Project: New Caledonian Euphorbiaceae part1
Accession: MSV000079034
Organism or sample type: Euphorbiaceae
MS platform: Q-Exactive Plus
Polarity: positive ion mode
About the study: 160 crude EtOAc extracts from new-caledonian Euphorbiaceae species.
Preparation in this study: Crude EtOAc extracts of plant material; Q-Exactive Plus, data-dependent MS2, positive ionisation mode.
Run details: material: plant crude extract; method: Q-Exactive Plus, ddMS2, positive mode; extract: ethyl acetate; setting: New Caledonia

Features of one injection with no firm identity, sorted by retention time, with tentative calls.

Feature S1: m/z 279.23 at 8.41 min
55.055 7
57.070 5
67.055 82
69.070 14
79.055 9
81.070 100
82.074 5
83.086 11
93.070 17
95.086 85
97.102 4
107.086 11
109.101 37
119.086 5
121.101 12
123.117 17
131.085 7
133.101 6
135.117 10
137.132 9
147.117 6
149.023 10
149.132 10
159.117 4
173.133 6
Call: By mass alone: 147.117 C11H15+, 137.132 C10H17+, 123.117 C9H15+, 109.101 C8H13+, 83.086 C6H11+, 79.055 C6H7+, 69.070 C5H9+, 67.055 C5H7+, 55.055 C4H7+.

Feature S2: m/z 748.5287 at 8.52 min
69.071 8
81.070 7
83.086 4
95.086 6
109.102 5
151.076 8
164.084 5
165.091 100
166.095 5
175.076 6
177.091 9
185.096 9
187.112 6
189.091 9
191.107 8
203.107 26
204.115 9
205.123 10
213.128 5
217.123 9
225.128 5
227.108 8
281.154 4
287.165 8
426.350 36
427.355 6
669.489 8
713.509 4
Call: By mass alone: 95.086 C7H11+, 81.070 C6H9+, 69.071 C5H9+.

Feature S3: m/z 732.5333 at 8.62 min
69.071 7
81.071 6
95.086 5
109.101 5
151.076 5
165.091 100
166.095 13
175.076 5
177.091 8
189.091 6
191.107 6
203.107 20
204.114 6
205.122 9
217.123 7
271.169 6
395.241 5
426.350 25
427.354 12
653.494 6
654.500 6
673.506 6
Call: By mass alone: 109.101 C8H13+, 95.086 C7H11+, 81.071 C6H9+, 69.071 C5H9+.

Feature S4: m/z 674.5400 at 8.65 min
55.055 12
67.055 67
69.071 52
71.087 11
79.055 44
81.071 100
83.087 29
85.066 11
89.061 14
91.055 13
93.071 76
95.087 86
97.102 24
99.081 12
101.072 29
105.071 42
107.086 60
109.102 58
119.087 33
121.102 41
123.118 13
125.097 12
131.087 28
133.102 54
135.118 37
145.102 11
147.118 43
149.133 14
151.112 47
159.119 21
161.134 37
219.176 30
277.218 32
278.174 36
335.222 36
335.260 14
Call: By mass alone: 151.112 C10H15O+, 149.133 C11H17+, 147.118 C11H15+, 119.087 C9H11+, 107.086 C8H11+, 101.072 C4H9N2O+, 99.081 C6H11O+, 79.055 C6H7+.

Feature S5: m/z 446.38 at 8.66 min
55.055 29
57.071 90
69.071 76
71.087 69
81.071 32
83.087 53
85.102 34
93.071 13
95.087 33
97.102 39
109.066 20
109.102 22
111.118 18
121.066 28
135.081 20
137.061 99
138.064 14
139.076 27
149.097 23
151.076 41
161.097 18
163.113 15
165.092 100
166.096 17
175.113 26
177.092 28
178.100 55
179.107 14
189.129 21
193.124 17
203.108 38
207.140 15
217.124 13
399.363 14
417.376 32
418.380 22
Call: By mass alone: 165.092 C10H13O2+, 163.113 C11H15O+, 151.076 C9H11O2+, 149.097 C10H13O+, 139.076 C8H11O2+, 137.061 C8H9O2+, 135.081 C9H11O+, 121.066 C8H9O+, 111.118 C8H15+, 109.102 C8H13+, 109.066 C7H9O+, 93.071 C7H9+.

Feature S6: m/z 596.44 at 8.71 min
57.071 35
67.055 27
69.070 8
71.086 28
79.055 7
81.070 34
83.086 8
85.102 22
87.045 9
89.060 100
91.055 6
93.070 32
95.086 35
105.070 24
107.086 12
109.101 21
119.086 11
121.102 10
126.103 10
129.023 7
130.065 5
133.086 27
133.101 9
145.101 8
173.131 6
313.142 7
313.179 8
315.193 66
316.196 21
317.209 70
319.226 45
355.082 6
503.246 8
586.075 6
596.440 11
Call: By mass alone: 145.101 C11H13+, 130.065 C9H8N+, 126.103 C6H12N3+, 119.086 C9H11+, 109.101 C8H13+, 107.086 C8H11+, 105.070 C8H9+, 95.086 C7H11+, 93.070 C7H9+, 91.055 C7H7+, 89.060 C4H9O2+, 87.045 C4H7O2+, 85.102 C6H13+, 83.086 C6H11+, 81.070 C6H9+, 79.055 C6H7+, 71.086 C5H11+, 69.070 C5H9+, 67.055 C5H7+, 57.071 C4H9+. Often a marker: 89.060 (polyethylene glycol unit); isomers are possible.

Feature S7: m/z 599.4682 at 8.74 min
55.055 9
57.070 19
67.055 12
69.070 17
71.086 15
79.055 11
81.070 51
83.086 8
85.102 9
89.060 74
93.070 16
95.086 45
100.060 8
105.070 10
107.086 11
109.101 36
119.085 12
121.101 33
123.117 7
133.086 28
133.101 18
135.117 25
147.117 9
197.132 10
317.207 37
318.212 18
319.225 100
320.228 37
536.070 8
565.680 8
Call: By mass alone: 147.117 C11H15+, 123.117 C9H15+, 119.085 C9H11+, 109.101 C8H13+, 107.086 C8H11+, 105.070 C8H9+, 95.086 C7H11+, 93.070 C7H9+, 89.060 C4H9O2+, 85.102 C6H13+, 83.086 C6H11+, 81.070 C6H9+, 79.055 C6H7+, 71.086 C5H11+, 69.070 C5H9+, 67.055 C5H7+, 57.070 C4H9+, 55.055 C4H7+. Often a marker: 89.060 (polyethylene glycol unit); isomers are possible.

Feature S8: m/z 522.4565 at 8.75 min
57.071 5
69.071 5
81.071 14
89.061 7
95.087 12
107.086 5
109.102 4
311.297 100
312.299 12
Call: By mass alone: 89.061 C4H9O2+, 81.071 C6H9+.

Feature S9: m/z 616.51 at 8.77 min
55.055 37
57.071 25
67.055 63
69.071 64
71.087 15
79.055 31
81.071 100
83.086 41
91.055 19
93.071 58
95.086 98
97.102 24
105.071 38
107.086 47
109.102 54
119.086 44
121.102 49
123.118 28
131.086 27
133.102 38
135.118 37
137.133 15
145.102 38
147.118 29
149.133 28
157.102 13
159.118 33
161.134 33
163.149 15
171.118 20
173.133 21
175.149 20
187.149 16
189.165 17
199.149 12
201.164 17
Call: By mass alone: 173.133 C13H17+, 171.118 C13H15+, 163.149 C12H19+, 161.134 C12H17+, 159.118 C12H15+, 157.102 C12H13+, 149.133 C11H17+, 147.118 C11H15+, 145.102 C11H13+, 137.133 C10H17+, 131.086 C10H11+, 123.118 C9H15+, 119.086 C9H11+, 109.102 C8H13+, 107.086 C8H11+, 105.071 C8H9+, 97.102 C7H13+, 95.086 C7H11+, 93.071 C7H9+, 91.055 C7H7+, 83.086 C6H11+, 81.071 C6H9+, 79.055 C6H7+, 69.071 C5H9+, 67.055 C5H7+. Often a marker: 91.055 (benzyl or tropylium); isomers are possible.

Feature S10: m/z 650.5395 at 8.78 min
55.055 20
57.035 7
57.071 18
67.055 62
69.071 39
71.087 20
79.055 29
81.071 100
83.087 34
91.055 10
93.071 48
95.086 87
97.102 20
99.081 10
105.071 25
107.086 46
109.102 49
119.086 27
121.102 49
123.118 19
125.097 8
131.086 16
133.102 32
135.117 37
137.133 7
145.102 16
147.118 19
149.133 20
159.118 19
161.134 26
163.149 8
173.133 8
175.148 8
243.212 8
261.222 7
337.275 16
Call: By mass alone: 173.133 C13H17+, 163.149 C12H19+, 161.134 C12H17+, 159.118 C12H15+, 149.133 C11H17+, 147.118 C11H15+, 145.102 C11H13+, 137.133 C10H17+, 131.086 C10H11+, 125.097 C8H13O+, 123.118 C9H15+, 119.086 C9H11+, 109.102 C8H13+, 107.086 C8H11+, 105.071 C8H9+, 99.081 C6H11O+, 95.086 C7H11+, 93.071 C7H9+, 91.055 C7H7+, 83.087 C6H11+, 81.071 C6H9+, 79.055 C6H7+.

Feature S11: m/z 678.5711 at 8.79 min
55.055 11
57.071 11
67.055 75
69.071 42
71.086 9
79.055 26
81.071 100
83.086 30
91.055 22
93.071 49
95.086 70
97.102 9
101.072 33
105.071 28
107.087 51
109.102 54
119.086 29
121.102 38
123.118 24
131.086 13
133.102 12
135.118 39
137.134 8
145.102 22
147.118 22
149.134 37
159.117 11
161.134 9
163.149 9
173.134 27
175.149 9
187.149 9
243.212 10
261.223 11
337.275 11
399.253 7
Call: By mass alone: 173.134 C13H17+, 161.134 C12H17+, 159.117 C12H15+, 149.134 C11H17+, 147.118 C11H15+, 145.102 C11H13+, 137.134 C10H17+, 131.086 C10H11+, 119.086 C9H11+, 109.102 C8H13+, 107.087 C8H11+, 101.072 C4H9N2O+, 97.102 C7H13+, 95.086 C7H11+, 93.071 C7H9+, 91.055 C7H7+, 83.086 C6H11+, 81.071 C6H9+, 79.055 C6H7+, 71.086 C5H11+. Often a marker: 91.055 (benzyl or tropylium); isomers are possible.

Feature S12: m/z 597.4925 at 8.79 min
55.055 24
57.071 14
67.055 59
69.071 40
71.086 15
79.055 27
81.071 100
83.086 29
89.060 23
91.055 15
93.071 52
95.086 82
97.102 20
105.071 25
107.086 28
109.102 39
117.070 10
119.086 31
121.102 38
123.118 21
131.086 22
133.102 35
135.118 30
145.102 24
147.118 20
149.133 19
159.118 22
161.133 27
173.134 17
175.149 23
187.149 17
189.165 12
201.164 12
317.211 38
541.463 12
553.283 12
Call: By mass alone: 161.133 C12H17+, 159.118 C12H15+, 149.133 C11H17+, 147.118 C11H15+, 145.102 C11H13+, 131.086 C10H11+, 123.118 C9H15+, 119.086 C9H11+, 117.070 C9H9+, 109.102 C8H13+, 107.086 C8H11+, 105.071 C8H9+, 97.102 C7H13+, 95.086 C7H11+, 93.071 C7H9+, 91.055 C7H7+, 89.060 C4H9O2+, 83.086 C6H11+, 81.071 C6H9+, 79.055 C6H7+, 71.086 C5H11+, 69.071 C5H9+, 67.055 C5H7+, 57.071 C4H9+. Often a marker: 91.055 (benzyl or tropylium), 89.060 (polyethylene glycol unit); isomers are possible.

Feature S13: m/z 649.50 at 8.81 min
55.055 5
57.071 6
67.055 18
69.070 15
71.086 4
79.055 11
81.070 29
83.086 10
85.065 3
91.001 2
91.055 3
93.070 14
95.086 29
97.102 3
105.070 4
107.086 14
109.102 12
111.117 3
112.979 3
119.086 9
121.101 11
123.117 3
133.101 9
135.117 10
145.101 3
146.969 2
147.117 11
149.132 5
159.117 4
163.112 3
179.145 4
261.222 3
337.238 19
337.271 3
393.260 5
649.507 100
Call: By mass alone: 163.112 C11H15O+, 159.117 C12H15+, 149.132 C11H17+, 147.117 C11H15+, 145.101 C11H13+, 123.117 C9H15+, 119.086 C9H11+, 111.117 C8H15+, 109.102 C8H13+, 107.086 C8H11+, 105.070 C8H9+, 97.102 C7H13+, 95.086 C7H11+, 93.070 C7H9+, 91.055 C7H7+, 85.065 C5H9O+, 83.086 C6H11+, 81.070 C6H9+, 79.055 C6H7+, 71.086 C5H11+, 69.070 C5H9+, 67.055 C5H7+, 57.071 C4H9+, 55.055 C4H7+.

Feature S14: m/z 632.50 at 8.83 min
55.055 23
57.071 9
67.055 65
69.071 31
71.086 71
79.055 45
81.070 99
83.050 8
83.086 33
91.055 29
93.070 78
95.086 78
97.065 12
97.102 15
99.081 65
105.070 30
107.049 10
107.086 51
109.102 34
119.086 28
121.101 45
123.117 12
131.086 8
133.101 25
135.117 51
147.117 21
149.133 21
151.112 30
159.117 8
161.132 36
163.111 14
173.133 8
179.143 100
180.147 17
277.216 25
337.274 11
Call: Ion formula probably C39H67O6+. What was isolated is the M+1 isotope of that ion. (p = 0.52)

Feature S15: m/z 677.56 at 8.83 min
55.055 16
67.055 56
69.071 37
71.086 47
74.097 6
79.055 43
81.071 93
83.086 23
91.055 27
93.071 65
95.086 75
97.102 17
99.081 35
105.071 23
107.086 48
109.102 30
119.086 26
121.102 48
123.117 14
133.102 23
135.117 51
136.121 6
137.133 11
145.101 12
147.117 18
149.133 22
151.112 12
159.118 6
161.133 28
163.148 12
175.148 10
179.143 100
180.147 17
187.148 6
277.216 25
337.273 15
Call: By mass alone: 163.148 C12H19+, 161.133 C12H17+, 159.118 C12H15+, 149.133 C11H17+, 147.117 C11H15+, 145.101 C11H13+, 137.133 C10H17+, 123.117 C9H15+, 119.086 C9H11+, 109.102 C8H13+, 107.086 C8H11+, 105.071 C8H9+, 99.081 C6H11O+, 97.102 C7H13+, 95.086 C7H11+, 93.071 C7H9+, 91.055 C7H7+, 83.086 C6H11+, 81.071 C6H9+, 79.055 C6H7+, 74.097 C4H12N+, 71.086 C5H11+, 69.071 C5H9+, 67.055 C5H7+, 55.055 C4H7+. Often a marker: 91.055 (benzyl or tropylium); isomers are possible.

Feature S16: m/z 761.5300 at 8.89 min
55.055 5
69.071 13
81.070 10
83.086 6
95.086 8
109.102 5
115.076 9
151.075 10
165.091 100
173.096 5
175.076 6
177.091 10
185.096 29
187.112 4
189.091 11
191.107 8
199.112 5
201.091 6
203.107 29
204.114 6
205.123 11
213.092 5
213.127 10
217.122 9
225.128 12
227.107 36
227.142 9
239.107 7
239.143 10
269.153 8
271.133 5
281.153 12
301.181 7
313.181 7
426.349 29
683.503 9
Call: By mass alone: 115.076 C6H11O2+, 95.086 C7H11+, 83.086 C6H11+, 81.070 C6H9+, 69.071 C5H9+, 55.055 C4H7+.
